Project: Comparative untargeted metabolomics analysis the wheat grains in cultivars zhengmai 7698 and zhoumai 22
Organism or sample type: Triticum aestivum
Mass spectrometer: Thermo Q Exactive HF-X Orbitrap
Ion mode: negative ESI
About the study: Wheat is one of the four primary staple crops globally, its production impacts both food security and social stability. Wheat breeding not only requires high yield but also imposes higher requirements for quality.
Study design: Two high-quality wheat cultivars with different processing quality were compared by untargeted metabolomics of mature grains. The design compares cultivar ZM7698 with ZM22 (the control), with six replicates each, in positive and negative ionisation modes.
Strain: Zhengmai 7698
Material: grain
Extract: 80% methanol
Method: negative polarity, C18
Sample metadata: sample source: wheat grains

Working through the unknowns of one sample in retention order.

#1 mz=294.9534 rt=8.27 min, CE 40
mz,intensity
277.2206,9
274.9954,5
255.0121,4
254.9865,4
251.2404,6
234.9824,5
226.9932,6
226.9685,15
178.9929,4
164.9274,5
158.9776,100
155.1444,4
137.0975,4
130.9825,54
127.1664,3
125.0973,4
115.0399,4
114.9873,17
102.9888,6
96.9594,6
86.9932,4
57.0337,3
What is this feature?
Reads as inorganic or metal-containing ion. The spectrum may be mixed.

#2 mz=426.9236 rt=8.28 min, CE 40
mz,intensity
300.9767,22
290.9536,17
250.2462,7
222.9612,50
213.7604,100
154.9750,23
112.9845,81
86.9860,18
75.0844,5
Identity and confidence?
Reads as inorganic or metal-containing ion.

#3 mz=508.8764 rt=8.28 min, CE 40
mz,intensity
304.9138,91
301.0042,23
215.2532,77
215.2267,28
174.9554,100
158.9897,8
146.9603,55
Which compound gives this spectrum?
Reads as inorganic or metal-containing ion.

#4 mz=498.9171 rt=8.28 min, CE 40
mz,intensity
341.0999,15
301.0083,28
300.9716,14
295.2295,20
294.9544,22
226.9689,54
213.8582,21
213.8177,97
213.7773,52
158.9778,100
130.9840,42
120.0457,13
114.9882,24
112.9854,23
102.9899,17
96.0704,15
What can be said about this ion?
Reads as inorganic or metal-containing ion. The spectrum may be mixed.

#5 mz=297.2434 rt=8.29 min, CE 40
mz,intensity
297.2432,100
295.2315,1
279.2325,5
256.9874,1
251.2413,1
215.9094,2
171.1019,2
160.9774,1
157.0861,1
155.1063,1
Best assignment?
No confident match or formula.

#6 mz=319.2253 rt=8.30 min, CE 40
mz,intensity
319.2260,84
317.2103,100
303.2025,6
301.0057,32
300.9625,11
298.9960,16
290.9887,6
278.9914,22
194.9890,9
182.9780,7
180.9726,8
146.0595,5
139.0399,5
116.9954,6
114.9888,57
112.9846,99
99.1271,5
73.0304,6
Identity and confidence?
Best ion formula, uncertain: C20H31O3-. Much of the strong signal is not assigned to this ion. The spectrum may be mixed.

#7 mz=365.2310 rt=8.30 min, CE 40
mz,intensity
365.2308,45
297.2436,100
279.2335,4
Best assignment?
Composition C19H34NaO5-; not identified further. Another ion of the same compound would help confirm this.

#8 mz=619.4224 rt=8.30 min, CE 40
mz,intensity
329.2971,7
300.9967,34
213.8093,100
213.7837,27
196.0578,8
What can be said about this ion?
Best ion formula, uncertain: C36H59O8-. This scan alone may not settle the call. Much of the strong signal is not assigned to this ion.

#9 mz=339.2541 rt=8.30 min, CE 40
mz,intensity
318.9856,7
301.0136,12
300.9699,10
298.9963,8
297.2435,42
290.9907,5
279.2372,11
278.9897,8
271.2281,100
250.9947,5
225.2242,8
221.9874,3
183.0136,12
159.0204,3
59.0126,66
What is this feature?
Best ion formula, uncertain: C20H35O4-. The spectrum may be mixed.

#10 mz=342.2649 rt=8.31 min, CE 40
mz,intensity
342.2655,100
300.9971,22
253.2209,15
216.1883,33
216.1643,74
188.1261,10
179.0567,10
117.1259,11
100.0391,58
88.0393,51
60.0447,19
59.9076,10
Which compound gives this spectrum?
Not annotated.

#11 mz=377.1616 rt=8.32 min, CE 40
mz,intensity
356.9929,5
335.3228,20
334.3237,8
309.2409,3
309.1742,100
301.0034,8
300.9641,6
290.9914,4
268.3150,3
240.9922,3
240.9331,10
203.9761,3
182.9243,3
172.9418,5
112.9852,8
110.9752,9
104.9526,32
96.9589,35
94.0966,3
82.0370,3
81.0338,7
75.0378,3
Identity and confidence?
Composition C15H30NaO7S-; not identified further. Another ion of the same compound would help confirm this. The spectrum may be mixed.

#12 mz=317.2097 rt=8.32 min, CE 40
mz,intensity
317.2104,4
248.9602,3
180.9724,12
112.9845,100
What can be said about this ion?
Composition C18H30NaO3-; not identified further. Another ion of the same compound would help confirm this. Much of the strong signal is not assigned to this ion. The spectrum may be mixed.

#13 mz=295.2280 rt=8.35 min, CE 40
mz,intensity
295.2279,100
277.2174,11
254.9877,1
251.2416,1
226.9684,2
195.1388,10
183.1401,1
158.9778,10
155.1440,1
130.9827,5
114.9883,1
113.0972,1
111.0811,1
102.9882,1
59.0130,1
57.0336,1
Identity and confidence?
Unassigned.

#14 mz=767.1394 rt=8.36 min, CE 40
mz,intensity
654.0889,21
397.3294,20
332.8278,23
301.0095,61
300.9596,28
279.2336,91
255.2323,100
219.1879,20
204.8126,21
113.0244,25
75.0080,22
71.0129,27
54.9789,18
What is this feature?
Unassigned. The spectrum may be mixed.

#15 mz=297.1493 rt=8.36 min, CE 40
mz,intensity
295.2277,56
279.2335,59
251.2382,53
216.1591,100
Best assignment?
Best ion formula, uncertain: C14H26NaO3S-. Another ion of the same compound would help confirm this. The spectrum may be mixed.
